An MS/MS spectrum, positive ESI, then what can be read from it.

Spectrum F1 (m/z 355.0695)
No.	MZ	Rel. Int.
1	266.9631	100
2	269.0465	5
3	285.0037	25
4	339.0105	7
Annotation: Likely siloxane background ion. A better scan would help confirm this. Eluted at 1133 s.

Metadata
Instrument: LTQ Velos ETD
Preparation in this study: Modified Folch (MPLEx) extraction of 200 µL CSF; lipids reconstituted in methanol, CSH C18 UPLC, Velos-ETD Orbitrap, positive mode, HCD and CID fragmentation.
Method: lipidomics LC-MS/MS positive mode
Run type: pooled QC
Dataset: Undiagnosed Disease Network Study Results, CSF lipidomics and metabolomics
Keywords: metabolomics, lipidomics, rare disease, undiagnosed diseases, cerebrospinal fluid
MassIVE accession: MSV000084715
